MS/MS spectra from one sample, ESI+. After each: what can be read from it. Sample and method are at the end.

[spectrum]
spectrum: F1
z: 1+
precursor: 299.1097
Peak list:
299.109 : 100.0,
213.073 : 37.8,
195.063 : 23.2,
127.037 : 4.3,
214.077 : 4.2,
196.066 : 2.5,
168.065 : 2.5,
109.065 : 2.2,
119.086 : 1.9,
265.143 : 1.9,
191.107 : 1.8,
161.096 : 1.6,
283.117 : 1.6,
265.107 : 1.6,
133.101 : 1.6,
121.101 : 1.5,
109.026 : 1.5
Low-mass fragments fit 119.086 C9H11+. No formula scored well. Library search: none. RT = 301 s

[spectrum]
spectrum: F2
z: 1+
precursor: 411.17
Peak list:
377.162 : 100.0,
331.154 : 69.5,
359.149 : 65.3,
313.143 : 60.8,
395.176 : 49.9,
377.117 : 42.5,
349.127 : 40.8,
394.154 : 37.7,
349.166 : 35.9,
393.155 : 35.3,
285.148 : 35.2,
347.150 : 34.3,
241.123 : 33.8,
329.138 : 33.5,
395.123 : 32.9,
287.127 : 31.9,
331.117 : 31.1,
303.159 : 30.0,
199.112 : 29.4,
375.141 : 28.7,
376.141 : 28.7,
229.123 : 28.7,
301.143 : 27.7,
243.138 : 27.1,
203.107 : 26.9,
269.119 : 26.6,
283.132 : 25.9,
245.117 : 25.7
No formula scored well. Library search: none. RT = 302 s

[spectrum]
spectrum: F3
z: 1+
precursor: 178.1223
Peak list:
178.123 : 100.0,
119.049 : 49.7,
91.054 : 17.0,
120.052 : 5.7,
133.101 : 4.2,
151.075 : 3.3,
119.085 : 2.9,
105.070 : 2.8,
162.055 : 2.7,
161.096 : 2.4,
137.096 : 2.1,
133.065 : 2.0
Low-mass fragments fit 133.101 C10H13+, 119.085 C9H11+, 105.070 C8H9+, 91.054 C7H7+. No formula scored well. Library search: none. RT = 305 s

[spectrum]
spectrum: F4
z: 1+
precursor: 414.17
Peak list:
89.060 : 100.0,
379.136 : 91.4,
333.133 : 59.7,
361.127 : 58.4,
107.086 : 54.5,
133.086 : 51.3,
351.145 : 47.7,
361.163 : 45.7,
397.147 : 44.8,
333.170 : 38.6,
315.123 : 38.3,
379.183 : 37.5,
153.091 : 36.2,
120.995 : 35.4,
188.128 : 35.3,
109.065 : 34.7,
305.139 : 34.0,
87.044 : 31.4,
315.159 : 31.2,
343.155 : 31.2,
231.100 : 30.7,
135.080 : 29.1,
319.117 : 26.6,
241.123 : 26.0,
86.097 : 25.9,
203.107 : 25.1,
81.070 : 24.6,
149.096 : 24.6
Reads as metal adduct ion. A better scan would help confirm this. Confidence 0.53. RT = 307 s

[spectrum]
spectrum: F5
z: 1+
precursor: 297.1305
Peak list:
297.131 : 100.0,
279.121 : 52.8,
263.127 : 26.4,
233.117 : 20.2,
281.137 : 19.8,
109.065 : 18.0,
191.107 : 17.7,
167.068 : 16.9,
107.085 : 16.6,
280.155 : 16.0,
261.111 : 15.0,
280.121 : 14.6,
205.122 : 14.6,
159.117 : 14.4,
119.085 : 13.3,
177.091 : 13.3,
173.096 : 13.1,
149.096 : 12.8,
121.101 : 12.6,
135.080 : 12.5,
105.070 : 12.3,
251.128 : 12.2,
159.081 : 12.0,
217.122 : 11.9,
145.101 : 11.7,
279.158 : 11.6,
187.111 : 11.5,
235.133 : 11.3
Low-mass fragments fit 159.117 C12H15+, 145.101 C11H13+, 121.101 C9H13+, 119.085 C9H11+, 107.085 C8H11+, 105.070 C8H9+. No formula scored well. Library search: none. RT = 308 s

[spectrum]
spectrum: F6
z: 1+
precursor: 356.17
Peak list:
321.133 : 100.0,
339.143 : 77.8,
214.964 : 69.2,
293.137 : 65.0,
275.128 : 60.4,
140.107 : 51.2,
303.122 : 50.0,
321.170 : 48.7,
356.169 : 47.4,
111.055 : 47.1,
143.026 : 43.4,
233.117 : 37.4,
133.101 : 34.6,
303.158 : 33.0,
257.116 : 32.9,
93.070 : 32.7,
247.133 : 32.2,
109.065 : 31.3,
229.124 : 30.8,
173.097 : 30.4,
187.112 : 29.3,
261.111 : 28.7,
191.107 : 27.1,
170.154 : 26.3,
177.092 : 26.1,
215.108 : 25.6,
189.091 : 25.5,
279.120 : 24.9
Low-mass fragments fit 133.101 C10H13+, 111.055 C5H7N2O+, 93.070 C7H9+. No formula scored well. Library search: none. RT = 309 s

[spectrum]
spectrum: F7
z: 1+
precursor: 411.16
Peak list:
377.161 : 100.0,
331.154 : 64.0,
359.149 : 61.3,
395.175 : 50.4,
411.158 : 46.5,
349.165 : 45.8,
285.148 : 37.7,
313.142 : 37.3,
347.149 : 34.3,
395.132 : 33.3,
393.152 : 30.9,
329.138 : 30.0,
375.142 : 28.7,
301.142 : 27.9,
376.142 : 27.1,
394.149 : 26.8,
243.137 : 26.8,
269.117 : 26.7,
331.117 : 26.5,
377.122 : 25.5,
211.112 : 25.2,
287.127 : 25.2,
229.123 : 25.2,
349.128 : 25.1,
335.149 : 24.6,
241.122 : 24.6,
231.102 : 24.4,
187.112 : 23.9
Reads as calcium adduct ion (CaC15H33NO7S+). Confidence 0.55. RT = 309 s

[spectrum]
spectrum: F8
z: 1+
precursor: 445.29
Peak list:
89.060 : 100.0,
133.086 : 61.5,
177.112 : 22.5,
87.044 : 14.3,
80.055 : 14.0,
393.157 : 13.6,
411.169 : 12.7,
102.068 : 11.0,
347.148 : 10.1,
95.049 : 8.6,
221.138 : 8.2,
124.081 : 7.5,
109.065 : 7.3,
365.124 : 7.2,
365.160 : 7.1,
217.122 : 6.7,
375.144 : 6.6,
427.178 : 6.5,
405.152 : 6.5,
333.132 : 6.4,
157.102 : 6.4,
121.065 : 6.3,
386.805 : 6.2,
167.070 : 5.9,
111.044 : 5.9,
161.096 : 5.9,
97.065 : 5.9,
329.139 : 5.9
Low-mass fragments fit 157.102 C12H13+, 89.060 C4H9O2+, 87.044 C4H7O2+. No formula scored well. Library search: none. RT = 310 s

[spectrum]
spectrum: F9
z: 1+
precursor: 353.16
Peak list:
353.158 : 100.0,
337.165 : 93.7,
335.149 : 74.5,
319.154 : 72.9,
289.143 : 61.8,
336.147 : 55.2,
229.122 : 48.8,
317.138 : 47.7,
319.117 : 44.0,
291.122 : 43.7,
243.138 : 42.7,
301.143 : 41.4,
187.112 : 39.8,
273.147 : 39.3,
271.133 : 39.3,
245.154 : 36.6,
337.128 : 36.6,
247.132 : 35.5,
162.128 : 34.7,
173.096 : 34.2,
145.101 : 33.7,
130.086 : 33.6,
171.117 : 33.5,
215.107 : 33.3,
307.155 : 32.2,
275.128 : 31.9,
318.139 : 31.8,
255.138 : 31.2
Reads as calcium adduct ion (CaC12H29N2O7+). Confidence 0.67. RT = 310 s

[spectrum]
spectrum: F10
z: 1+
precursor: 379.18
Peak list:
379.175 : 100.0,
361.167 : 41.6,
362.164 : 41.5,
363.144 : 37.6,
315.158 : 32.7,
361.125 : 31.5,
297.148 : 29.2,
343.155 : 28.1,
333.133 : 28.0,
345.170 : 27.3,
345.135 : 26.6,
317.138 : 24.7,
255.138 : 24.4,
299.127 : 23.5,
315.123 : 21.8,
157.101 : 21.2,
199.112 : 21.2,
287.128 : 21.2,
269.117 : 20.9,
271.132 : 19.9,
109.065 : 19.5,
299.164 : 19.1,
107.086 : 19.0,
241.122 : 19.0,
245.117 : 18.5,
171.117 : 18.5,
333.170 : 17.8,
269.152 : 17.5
Reads as calcium adduct ion (CaC16H34NO4Cl+). Confidence 0.66. RT = 310 s

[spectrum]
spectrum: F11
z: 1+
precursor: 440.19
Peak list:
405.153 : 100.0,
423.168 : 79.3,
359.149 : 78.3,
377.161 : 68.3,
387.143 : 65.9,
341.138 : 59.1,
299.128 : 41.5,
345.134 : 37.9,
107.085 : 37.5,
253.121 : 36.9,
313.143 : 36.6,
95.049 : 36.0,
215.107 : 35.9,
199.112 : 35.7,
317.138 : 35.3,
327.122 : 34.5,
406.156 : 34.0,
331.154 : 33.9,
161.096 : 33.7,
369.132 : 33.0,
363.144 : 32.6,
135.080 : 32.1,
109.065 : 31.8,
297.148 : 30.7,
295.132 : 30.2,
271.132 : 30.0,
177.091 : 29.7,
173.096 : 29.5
Low-mass fragments fit 107.085 C8H11+. No formula scored well. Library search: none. RT = 310 s

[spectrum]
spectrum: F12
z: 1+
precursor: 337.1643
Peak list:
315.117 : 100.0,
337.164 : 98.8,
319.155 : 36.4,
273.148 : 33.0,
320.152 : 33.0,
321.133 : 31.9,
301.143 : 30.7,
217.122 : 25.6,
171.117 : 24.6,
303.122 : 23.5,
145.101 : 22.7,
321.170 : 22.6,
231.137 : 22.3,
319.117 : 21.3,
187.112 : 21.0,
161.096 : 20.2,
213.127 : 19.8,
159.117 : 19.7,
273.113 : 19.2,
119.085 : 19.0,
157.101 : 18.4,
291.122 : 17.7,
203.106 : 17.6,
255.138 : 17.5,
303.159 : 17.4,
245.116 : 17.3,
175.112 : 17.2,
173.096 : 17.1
Low-mass fragments fit 171.117 C13H15+, 159.117 C12H15+, 157.101 C12H13+, 145.101 C11H13+, 119.085 C9H11+. No formula scored well. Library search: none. RT = 312 s

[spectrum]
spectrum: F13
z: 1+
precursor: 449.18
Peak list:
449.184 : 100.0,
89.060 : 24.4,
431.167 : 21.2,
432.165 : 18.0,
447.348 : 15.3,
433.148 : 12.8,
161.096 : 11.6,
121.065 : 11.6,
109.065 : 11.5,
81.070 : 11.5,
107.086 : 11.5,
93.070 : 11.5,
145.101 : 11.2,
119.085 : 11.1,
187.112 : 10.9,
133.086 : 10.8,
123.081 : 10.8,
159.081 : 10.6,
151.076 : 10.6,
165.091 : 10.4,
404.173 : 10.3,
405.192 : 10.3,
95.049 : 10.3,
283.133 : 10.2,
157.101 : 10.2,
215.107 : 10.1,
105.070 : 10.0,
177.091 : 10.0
Low-mass fragments fit 157.101 C12H13+, 145.101 C11H13+, 119.085 C9H11+, 107.086 C8H11+, 105.070 C8H9+, 93.070 C7H9+, 89.060 C4H9O2+, 81.070 C6H9+. No formula scored well. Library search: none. RT = 314 s

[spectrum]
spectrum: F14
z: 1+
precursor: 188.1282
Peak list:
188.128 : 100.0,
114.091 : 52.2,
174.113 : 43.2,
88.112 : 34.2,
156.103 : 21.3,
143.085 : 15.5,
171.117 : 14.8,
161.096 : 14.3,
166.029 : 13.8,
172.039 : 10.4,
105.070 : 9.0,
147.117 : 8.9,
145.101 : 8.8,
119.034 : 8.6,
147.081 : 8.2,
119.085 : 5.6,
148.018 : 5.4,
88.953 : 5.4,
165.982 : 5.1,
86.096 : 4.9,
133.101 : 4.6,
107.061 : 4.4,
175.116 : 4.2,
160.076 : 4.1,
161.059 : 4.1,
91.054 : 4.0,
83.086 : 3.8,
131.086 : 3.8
Low-mass fragments fit 156.103 C8H14NO2+, 88.112 C5H14N+, 86.096 C5H12N+, 83.086 C6H11+. No formula scored well. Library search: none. RT = 315 s

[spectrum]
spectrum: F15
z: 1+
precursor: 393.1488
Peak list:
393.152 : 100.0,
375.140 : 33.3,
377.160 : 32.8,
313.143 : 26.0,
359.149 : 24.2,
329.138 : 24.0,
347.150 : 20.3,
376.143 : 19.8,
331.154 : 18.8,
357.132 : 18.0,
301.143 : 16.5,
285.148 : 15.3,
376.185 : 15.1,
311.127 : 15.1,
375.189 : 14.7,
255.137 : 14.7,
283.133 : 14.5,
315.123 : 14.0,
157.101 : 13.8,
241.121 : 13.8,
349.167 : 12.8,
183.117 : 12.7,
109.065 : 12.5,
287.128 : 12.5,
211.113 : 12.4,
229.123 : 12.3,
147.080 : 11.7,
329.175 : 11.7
Reads as metal adduct ion. Confidence 0.66. RT = 316 s

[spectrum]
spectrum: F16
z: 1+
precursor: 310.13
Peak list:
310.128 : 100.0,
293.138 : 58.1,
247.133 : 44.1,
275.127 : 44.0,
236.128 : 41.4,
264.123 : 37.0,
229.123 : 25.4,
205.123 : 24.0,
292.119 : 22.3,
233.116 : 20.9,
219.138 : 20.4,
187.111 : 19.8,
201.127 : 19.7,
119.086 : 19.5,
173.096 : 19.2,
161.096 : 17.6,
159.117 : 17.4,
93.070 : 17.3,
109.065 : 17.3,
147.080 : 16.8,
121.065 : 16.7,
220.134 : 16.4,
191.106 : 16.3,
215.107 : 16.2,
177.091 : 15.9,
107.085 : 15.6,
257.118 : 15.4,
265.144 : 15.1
Low-mass fragments fit 159.117 C12H15+, 119.086 C9H11+, 107.085 C8H11+, 93.070 C7H9+. No formula scored well. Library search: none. RT = 317 s

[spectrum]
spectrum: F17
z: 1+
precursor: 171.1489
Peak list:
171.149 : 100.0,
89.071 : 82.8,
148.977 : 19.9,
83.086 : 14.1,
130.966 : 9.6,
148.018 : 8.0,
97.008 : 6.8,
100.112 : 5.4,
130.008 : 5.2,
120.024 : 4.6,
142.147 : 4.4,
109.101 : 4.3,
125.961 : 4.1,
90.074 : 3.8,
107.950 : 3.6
Low-mass fragments fit 109.101 C8H13+, 100.112 C6H14N+, 89.071 C3H9N2O+, 83.086 C6H11+. No formula scored well. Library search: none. RT = 317 s

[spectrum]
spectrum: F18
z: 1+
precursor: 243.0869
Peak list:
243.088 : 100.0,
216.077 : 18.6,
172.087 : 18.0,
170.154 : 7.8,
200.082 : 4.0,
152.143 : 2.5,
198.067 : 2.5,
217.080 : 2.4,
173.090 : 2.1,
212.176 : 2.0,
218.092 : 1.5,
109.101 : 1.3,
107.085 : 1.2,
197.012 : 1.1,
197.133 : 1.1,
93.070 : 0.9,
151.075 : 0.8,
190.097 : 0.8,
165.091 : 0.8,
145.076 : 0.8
Low-mass fragments fit 109.101 C8H13+, 107.085 C8H11+, 93.070 C7H9+. No formula scored well. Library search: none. RT = 319 s

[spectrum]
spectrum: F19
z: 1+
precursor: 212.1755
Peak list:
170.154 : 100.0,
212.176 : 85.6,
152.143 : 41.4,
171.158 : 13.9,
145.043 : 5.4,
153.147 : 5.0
Low-mass fragments fit 152.143 C10H18N+. No formula scored well. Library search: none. RT = 323 s

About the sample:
Source given for the study: environmental samples
MS platform: Q Exactive
Preparation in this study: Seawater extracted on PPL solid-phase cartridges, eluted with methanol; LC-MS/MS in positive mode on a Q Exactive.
Extract: PPL solid-phase extraction
Method: positive mode
Material: seawater dissolved organic matter
Study: Marine DOM Hawaii K-Bay Survey
